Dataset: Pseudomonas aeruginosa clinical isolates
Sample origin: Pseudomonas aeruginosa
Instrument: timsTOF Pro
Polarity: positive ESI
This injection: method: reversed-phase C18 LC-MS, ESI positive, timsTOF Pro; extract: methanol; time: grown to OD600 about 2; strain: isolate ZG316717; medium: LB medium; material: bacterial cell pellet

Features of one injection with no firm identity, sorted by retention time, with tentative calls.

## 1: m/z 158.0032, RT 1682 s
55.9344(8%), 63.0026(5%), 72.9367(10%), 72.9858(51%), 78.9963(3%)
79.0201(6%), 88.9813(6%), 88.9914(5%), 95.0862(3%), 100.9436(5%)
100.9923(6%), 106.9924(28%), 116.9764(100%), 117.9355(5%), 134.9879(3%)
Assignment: Likely inorganic or metal-containing ion. Estimated probability 0.80.

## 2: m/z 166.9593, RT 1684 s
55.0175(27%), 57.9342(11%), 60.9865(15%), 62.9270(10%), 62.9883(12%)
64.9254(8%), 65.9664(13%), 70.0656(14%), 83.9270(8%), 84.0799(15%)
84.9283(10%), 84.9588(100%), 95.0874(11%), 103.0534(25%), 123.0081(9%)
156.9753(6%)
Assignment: Likely inorganic or metal-containing ion. This scan alone may not settle the call. Estimated probability 0.76.

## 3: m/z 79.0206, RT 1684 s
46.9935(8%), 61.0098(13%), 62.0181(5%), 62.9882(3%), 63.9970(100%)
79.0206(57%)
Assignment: Likely Dimethyl sulfoxide, C[S+](C)[O-] (C2H6OS, [M+H]+). Estimated probability 0.78.
Structure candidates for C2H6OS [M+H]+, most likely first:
- Dimethyl sulfoxide, C[S+](C)[O-] 78%
- none of these 22%
Assigned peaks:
- m/z 61.0098 C2H5S+ (loss of H2O)
- m/z 79.0206 C2H7OS+ (precursor)

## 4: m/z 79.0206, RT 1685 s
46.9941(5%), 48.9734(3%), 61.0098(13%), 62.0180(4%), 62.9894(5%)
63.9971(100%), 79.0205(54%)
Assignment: Likely Dimethyl sulfoxide, C[S+](C)[O-] (C2H6OS, [M+H]+). Estimated probability 0.78.
Structure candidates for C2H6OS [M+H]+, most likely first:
- Dimethyl sulfoxide, C[S+](C)[O-] 78%
- none of these 22%
Assigned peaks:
- m/z 46.9941 CH3S+ (loss of CH4O)
- m/z 61.0098 C2H5S+ (loss of H2O)
- m/z 62.9894 CH3OS+ (loss of CH4)
- m/z 79.0205 C2H7OS+ (precursor)

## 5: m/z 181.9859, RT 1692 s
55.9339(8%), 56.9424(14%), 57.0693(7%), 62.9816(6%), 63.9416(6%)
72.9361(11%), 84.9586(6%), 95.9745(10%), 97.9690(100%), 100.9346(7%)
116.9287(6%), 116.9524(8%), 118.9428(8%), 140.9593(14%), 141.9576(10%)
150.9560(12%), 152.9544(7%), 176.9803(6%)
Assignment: Likely inorganic or metal-containing ion. Estimated probability 0.80.

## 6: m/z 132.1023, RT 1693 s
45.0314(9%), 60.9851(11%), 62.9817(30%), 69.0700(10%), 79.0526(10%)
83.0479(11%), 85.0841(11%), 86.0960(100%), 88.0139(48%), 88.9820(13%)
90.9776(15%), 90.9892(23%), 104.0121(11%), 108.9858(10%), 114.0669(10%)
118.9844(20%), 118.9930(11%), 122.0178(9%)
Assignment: [M+H]+ of C6H13NO2; a weak lead is Leucine, CC(C)CC(N)C(=O)O or something close to it. Some main peaks are unassigned, so the spectrum may be mixed.

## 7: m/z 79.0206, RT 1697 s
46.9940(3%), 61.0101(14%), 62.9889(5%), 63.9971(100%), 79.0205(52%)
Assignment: Likely Dimethyl sulfoxide, C[S+](C)[O-] (C2H6OS, [M+H]+). Estimated probability 0.78.
Structure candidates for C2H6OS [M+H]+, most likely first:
- Dimethyl sulfoxide, C[S+](C)[O-] 78%
- none of these 22%
Assigned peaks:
- m/z 61.0101 C2H5S+ (loss of H2O)
- m/z 79.0205 C2H7OS+ (precursor)

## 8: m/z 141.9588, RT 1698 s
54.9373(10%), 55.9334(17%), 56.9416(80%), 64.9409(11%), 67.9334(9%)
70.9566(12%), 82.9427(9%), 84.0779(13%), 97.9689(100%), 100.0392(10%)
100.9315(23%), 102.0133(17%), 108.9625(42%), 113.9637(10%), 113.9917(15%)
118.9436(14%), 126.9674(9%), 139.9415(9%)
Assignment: Likely inorganic or metal-containing ion. Estimated probability 0.80.

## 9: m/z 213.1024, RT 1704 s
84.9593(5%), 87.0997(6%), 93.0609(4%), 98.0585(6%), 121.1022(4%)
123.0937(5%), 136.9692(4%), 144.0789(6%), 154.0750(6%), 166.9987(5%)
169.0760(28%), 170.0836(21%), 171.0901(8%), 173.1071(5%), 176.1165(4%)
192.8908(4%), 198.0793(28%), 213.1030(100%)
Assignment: C13H13N2O+; most likely C13H12N2O as [M+H]+. No structure assigned.

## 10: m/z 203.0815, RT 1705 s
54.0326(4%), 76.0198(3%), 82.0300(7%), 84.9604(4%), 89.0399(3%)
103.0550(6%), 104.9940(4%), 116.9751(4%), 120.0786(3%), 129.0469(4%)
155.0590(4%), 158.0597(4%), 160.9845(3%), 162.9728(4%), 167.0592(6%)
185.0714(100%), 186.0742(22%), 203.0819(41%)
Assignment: Likely Vasicinone, O=c1c2ccccc2nc2n1CCC2O (C11H10N2O2, [M+H]+). Class: Diazanaphthalenes. This scan alone may not settle the call. Estimated probability 0.81.
Structure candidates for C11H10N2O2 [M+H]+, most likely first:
- Vasicinone, O=c1c2ccccc2nc2n1CCC2O 81%
- none of these 19%
Assigned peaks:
- m/z 103.0550 C8H7+
- m/z 158.0597 C10H8NO+ (loss of CH3NO)
- m/z 185.0714 C11H9N2O+ (loss of H2O)
- m/z 203.0819 C11H11N2O2+ (precursor)

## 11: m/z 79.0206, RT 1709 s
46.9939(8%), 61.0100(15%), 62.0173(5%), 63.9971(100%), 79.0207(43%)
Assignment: Likely Dimethyl sulfoxide, C[S+](C)[O-] (C2H6OS, [M+H]+). Estimated probability 0.78.
Structure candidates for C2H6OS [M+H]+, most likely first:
- Dimethyl sulfoxide, C[S+](C)[O-] 78%
- none of these 22%
Assigned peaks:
- m/z 61.0100 C2H5S+ (loss of H2O)
- m/z 79.0207 C2H7OS+ (precursor)

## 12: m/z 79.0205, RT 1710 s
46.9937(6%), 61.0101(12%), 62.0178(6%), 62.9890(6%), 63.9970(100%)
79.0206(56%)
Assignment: Likely Dimethyl sulfoxide, C[S+](C)[O-] (C2H6OS, [M+H]+). Estimated probability 0.78.
Structure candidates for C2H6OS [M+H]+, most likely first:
- Dimethyl sulfoxide, C[S+](C)[O-] 78%
- none of these 22%
Assigned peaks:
- m/z 61.0101 C2H5S+ (loss of H2O)
- m/z 62.9890 CH3OS+ (loss of CH4)
- m/z 79.0206 C2H7OS+ (precursor)

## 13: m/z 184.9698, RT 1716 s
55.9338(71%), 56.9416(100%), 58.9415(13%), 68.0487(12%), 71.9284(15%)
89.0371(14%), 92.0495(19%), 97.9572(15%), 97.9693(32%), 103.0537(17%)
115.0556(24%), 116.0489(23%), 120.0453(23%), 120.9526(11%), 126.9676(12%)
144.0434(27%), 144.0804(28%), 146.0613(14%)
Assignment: Formula: undetermined. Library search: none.

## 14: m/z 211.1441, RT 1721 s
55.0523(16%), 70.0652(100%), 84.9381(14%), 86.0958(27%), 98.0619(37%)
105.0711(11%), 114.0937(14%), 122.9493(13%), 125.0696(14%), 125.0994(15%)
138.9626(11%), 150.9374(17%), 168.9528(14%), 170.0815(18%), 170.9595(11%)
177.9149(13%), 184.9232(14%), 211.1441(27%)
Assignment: C11H19N2O2+; most likely C11H18N2O2 as [M+H]+. No structure assigned. Some main peaks are unassigned, so the spectrum may be mixed.

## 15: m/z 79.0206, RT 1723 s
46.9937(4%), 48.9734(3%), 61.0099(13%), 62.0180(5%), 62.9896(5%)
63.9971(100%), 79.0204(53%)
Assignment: Likely Dimethyl sulfoxide, C[S+](C)[O-] (C2H6OS, [M+H]+). Estimated probability 0.78.
Structure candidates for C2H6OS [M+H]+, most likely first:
- Dimethyl sulfoxide, C[S+](C)[O-] 78%
- none of these 22%
Assigned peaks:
- m/z 61.0099 C2H5S+ (loss of H2O)
- m/z 62.9896 CH3OS+ (loss of CH4)
- m/z 79.0204 C2H7OS+ (precursor)
